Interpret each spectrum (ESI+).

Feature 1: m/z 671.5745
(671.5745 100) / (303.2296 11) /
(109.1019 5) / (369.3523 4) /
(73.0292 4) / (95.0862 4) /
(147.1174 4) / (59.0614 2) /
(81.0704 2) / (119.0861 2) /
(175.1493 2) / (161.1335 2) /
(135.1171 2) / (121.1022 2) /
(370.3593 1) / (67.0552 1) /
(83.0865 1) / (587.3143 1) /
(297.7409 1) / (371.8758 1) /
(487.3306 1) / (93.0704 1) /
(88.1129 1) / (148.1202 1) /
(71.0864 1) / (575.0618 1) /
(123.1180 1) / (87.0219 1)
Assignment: A weak lead: CE 18:2, C45H76O2, [M+Na]+. Observed at 836 s.
Assigned peaks: m/z 67.0552 C5H7+ | m/z 71.0864 C5H11+ | m/z 73.0292 C3H5O2+ | m/z 81.0704 C6H9+ | m/z 83.0865 C6H11+ | m/z 93.0704 C7H9+ | m/z 95.0862 C7H11+ | m/z 109.1019 C8H13+ | m/z 119.0861 C9H11+ | m/z 121.1022 C9H13+ | m/z 123.1180 C9H15+ | m/z 135.1171 C10H15+ | m/z 147.1174 C11H15+ | m/z 161.1335 C12H17+ | m/z 175.1493 C13H19+ | m/z 303.2296 C18H32NaO2+ | m/z 671.5745 C45H76NaO2+ (precursor)

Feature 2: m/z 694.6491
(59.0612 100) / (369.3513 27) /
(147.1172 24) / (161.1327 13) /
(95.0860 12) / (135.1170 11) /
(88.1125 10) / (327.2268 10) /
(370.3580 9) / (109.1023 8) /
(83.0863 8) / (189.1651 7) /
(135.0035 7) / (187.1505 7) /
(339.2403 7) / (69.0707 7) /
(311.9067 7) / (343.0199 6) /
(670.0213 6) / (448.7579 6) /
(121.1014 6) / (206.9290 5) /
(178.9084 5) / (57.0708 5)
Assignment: Ion formula C47H84NO2+; adduct and structure open. Some main peaks are unassigned, so the spectrum may be mixed. Observed at 822 s.

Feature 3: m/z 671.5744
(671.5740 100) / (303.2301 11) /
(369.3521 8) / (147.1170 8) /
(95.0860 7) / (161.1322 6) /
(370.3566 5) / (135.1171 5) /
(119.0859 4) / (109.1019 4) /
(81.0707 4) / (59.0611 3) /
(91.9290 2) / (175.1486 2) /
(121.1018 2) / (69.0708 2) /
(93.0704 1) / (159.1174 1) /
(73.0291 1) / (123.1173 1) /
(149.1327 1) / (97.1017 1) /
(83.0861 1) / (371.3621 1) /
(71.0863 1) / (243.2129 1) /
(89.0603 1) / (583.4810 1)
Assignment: A weak lead: CE 18:2, C45H76O2, [M+Na]+. Observed at 826 s.
Assigned peaks: m/z 69.0708 C5H9+ | m/z 71.0863 C5H11+ | m/z 73.0291 C3H5O2+ | m/z 81.0707 C6H9+ | m/z 83.0861 C6H11+ | m/z 93.0704 C7H9+ | m/z 95.0860 C7H11+ | m/z 97.1017 C7H13+ | m/z 109.1019 C8H13+ | m/z 119.0859 C9H11+ | m/z 121.1018 C9H13+ | m/z 123.1173 C9H15+ | m/z 135.1171 C10H15+ | m/z 147.1170 C11H15+ | m/z 149.1327 C11H17+ | m/z 159.1174 C12H15+ | m/z 161.1322 C12H17+ | m/z 175.1486 C13H19+ | m/z 243.2129 C18H27+ | m/z 303.2301 C18H32NaO2+ | m/z 671.5740 C45H76NaO2+ (precursor)

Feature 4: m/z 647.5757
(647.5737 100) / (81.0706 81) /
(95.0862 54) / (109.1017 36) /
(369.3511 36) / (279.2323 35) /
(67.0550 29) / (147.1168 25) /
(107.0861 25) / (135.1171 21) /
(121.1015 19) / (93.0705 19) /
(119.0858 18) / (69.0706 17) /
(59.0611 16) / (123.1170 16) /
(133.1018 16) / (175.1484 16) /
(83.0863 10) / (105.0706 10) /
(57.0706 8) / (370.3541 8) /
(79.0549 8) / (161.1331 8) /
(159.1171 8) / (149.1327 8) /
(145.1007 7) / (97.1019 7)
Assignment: A weak lead: CE 18:3, C45H74O2, [M+H]+. Observed at 828 s.
Assigned peaks: m/z 57.0706 C4H9+ | m/z 67.0550 C5H7+ | m/z 69.0706 C5H9+ | m/z 79.0549 C6H7+ | m/z 81.0706 C6H9+ | m/z 83.0863 C6H11+ | m/z 93.0705 C7H9+ | m/z 95.0862 C7H11+ | m/z 97.1019 C7H13+ | m/z 105.0706 C8H9+ | m/z 107.0861 C8H11+ | m/z 109.1017 C8H13+ | m/z 119.0858 C9H11+ | m/z 121.1015 C9H13+ | m/z 123.1170 C9H15+ | m/z 133.1018 C10H13+ | m/z 135.1171 C10H15+ | m/z 145.1007 C11H13+ | m/z 147.1168 C11H15+ | m/z 149.1327 C11H17+ | m/z 159.1171 C12H15+ | m/z 161.1331 C12H17+ | m/z 175.1484 C13H19+ | m/z 279.2323 C18H31O2+ | m/z 369.3511 C27H45+ | m/z 647.5737 C45H75O2+ (precursor)

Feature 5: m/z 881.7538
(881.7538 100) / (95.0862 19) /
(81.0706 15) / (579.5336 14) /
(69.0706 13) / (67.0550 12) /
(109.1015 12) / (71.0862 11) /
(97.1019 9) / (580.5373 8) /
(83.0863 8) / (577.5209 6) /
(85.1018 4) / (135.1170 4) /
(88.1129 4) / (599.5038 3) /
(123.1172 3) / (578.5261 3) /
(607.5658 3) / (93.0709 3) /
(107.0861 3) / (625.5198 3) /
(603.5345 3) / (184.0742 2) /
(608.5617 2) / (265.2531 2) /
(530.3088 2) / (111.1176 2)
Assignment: Tentative composition C55H102NaO6+. Observed at 830 s.
Assigned peaks: m/z 67.0550 C5H7+ | m/z 69.0706 C5H9+ | m/z 71.0862 C5H11+ | m/z 81.0706 C6H9+ | m/z 83.0863 C6H11+ | m/z 85.1018 C6H13+ | m/z 93.0709 C7H9+ | m/z 95.0862 C7H11+ | m/z 97.1019 C7H13+ | m/z 107.0861 C8H11+ | m/z 109.1015 C8H13+ | m/z 111.1176 C8H15+ | m/z 123.1172 C9H15+ | m/z 135.1170 C10H15+ | m/z 265.2531 C18H33O+ | m/z 625.5198 C39H70NaO4+ | m/z 881.7538 C55H102NaO6+ (precursor)

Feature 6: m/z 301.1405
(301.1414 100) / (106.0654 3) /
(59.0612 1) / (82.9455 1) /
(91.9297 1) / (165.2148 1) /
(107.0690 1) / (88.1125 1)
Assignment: Tentative composition C16H22NaO4+. This scan alone may not settle the call. Observed at 826 s.

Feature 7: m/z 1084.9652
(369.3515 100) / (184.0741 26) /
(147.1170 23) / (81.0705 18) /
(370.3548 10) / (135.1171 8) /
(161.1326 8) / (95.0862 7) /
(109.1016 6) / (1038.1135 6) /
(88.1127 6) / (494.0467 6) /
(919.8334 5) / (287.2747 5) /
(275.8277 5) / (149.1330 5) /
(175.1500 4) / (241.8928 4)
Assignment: Low-mass fragments fit 161.1326 C12H17+, 147.1170 C11H15+, 135.1171 C10H15+, 109.1016 C8H13+, 95.0862 C7H11+, 88.1127 C5H14N+, 81.0705 C6H9+. Observed at 841 s.

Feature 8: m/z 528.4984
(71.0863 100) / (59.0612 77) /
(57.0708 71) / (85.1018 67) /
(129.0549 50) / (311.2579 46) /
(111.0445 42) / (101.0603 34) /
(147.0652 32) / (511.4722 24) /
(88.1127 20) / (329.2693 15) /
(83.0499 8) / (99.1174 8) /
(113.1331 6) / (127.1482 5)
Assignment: Ion C32H66NO4+, likely [M+NH4]+ of C32H62O4; structure open. Likely class: Fatty Acyls. Observed at 820 s.
Assigned peaks: m/z 57.0708 C4H9+ | m/z 71.0863 C5H11+ | m/z 83.0499 C5H7O+ | m/z 85.1018 C6H13+ | m/z 99.1174 C7H15+ | m/z 101.0603 C5H9O2+ | m/z 111.0445 C6H7O2+ | m/z 113.1331 C8H17+ | m/z 127.1482 C9H19+ | m/z 129.0549 C6H9O3+ | m/z 147.0652 C6H11O4+ | m/z 329.2693 C19H37O4+ | m/z 511.4722 C32H63O4+
Chance of each structure for C32H62O4 [M+NH4]+: bis(11-methyldodecyl) hexanedioate, CC(C)CCCCCCCCCCOC(=O)CCCCC(=O)OCCCCCCCCCCC(C)C, p=0.16 | ditridecyl hexanedioate, CCCCCCCCCCCCCOC(=O)CCCCC(=O)OCCCCCCCCCCCCC, p=0.12 | not listed, p=0.72

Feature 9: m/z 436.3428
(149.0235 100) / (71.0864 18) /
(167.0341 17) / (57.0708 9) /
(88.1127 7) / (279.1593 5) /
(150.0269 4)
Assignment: Ion C26H46NO4+, likely [M+NH4]+ of C26H42O4; structure open. Likely class: Benzene and substituted derivatives. Observed at 845 s.
Assigned peaks: m/z 57.0708 C4H9+ | m/z 71.0864 C5H11+ | m/z 149.0235 C8H5O3+ | m/z 167.0341 C8H7O4+ | m/z 279.1593 C16H23O4+
Chance of each structure for C26H42O4 [M+NH4]+: Dinonyl phthalate, CCCCCCCCCOC(=O)c1ccccc1C(=O)OCCCCCCCCC, p=0.11 | Octyl decyl phthalate, CCCCCCCCCCOC(=O)c1ccccc1C(=O)OCCCCCCCC, p=0.05 | 1-O-heptyl 2-O-undecyl benzene-1,2-dicarboxylate, CCCCCCCCCCCOC(=O)c1ccccc1C(=O)OCCCCCCC, p=0.04 | bis(2-ethylheptyl) benzene-1,2-dicarboxylate, CCCCCC(CC)COC(=O)c1ccccc1C(=O)OCC(CC)CCCCC, p=0.03 | not listed, p=0.77

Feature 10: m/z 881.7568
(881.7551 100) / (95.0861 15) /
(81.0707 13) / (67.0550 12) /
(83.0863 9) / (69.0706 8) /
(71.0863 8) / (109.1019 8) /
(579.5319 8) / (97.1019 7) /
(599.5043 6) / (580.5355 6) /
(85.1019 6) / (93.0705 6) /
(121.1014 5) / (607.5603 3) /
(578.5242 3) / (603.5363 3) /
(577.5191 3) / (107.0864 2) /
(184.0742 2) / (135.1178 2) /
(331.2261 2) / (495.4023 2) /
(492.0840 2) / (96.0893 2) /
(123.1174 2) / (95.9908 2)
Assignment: Tentative composition C55H102NaO6+. Observed at 840 s.
Assigned peaks: m/z 67.0550 C5H7+ | m/z 69.0706 C5H9+ | m/z 71.0863 C5H11+ | m/z 81.0707 C6H9+ | m/z 83.0863 C6H11+ | m/z 85.1019 C6H13+ | m/z 93.0705 C7H9+ | m/z 95.0861 C7H11+ | m/z 97.1019 C7H13+ | m/z 107.0864 C8H11+ | m/z 109.1019 C8H13+ | m/z 121.1014 C9H13+ | m/z 123.1174 C9H15+ | m/z 135.1178 C10H15+ | m/z 495.4023 C28H56NaO5+ | m/z 579.5319 C35H72NaO4+ | m/z 881.7551 C55H102NaO6+ (precursor)

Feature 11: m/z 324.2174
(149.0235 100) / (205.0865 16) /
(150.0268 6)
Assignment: [M+NH4]+ of C18H26O4; a weak lead is 2-O-(3-methylbutyl) 1-O-pentyl benzene-1,2-dicarboxylate, CCCCCOC(=O)c1ccccc1C(=O)OCCC(C)C or something close to it. Likely class: Benzene and substituted derivatives. Observed at 840 s.
Assigned peaks: m/z 149.0235 C8H5O3+

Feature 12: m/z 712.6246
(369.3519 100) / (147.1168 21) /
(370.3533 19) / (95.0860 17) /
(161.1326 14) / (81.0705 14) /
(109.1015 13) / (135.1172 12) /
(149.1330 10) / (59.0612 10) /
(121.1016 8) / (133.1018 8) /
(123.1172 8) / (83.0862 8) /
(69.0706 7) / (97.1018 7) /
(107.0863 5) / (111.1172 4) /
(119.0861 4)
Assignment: [M+NH4]+ of C46H78O4; a weak lead is CCCCCCCCC=CCCCCCCCC(=O)OC(=O)OC1CCC2(C)C(=CCC3C2CCC2(C)C(C(C)CCCC(C)C)CCC32)C1 or something close to it. Likely class: Steroids and steroid derivatives. Observed at 842 s.
Assigned peaks: m/z 69.0706 C5H9+ | m/z 81.0705 C6H9+ | m/z 83.0862 C6H11+ | m/z 95.0860 C7H11+ | m/z 97.1018 C7H13+ | m/z 107.0863 C8H11+ | m/z 109.1015 C8H13+ | m/z 111.1172 C8H15+ | m/z 119.0861 C9H11+ | m/z 121.1016 C9H13+ | m/z 123.1172 C9H15+ | m/z 133.1018 C10H13+ | m/z 135.1172 C10H15+ | m/z 147.1168 C11H15+ | m/z 149.1330 C11H17+ | m/z 161.1326 C12H17+ | m/z 369.3519 C27H45+

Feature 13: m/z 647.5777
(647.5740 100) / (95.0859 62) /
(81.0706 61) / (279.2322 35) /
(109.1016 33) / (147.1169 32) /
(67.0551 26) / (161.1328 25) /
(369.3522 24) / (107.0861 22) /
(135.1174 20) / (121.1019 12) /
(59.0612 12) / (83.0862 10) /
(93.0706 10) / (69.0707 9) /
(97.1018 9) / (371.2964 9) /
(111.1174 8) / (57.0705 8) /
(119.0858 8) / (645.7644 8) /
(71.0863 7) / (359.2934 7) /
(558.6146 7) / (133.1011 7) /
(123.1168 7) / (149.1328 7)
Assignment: A weak lead: CE 18:3, C45H74O2, [M+H]+. Observed at 843 s.
Assigned peaks: m/z 57.0705 C4H9+ | m/z 67.0551 C5H7+ | m/z 69.0707 C5H9+ | m/z 71.0863 C5H11+ | m/z 81.0706 C6H9+ | m/z 83.0862 C6H11+ | m/z 93.0706 C7H9+ | m/z 95.0859 C7H11+ | m/z 97.1018 C7H13+ | m/z 107.0861 C8H11+ | m/z 109.1016 C8H13+ | m/z 111.1174 C8H15+ | m/z 119.0858 C9H11+ | m/z 121.1019 C9H13+ | m/z 123.1168 C9H15+ | m/z 133.1011 C10H13+ | m/z 135.1174 C10H15+ | m/z 147.1169 C11H15+ | m/z 149.1328 C11H17+ | m/z 161.1328 C12H17+ | m/z 279.2322 C18H31O2+ | m/z 359.2934 C24H39O2+ | m/z 369.3522 C27H45+ | m/z 371.2964 C25H39O2+ | m/z 647.5740 C45H75O2+ (precursor)

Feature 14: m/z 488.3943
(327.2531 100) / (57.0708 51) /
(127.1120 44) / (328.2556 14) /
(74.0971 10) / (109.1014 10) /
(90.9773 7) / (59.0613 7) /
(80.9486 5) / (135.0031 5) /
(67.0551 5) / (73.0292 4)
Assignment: Tentative composition C27H54NO6+. Observed at 833 s.
Assigned peaks: m/z 57.0708 C4H9+ | m/z 67.0551 C5H7+ | m/z 73.0292 C3H5O2+ | m/z 109.1014 C8H13+ | m/z 127.1120 C8H15O+ | m/z 327.2531 C19H35O4+

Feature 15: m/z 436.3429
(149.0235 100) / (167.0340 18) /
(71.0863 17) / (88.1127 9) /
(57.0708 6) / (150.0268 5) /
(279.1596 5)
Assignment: Ion C26H46NO4+, likely [M+NH4]+ of C26H42O4; structure open. Likely class: Benzene and substituted derivatives. Observed at 835 s.
Assigned peaks: m/z 57.0708 C4H9+ | m/z 71.0863 C5H11+ | m/z 149.0235 C8H5O3+ | m/z 167.0340 C8H7O4+ | m/z 279.1596 C16H23O4+
Chance of each structure for C26H42O4 [M+NH4]+: Dinonyl phthalate, CCCCCCCCCOC(=O)c1ccccc1C(=O)OCCCCCCCCC, p=0.11 | Octyl decyl phthalate, CCCCCCCCCCOC(=O)c1ccccc1C(=O)OCCCCCCCC, p=0.05 | 1-O-heptyl 2-O-undecyl benzene-1,2-dicarboxylate, CCCCCCCCCCCOC(=O)c1ccccc1C(=O)OCCCCCCC, p=0.04 | bis(2-ethylheptyl) benzene-1,2-dicarboxylate, CCCCCC(CC)COC(=O)c1ccccc1C(=O)OCC(CC)CCCCC, p=0.03 | not listed, p=0.77

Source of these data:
Organism or sample type: Homo sapiens
Study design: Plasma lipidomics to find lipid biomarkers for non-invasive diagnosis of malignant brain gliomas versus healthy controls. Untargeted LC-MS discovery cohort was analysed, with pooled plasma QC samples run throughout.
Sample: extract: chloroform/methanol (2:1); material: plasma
Dataset: Metabolic detection of malignant brain gliomas through lipidomic analysis
MassIVE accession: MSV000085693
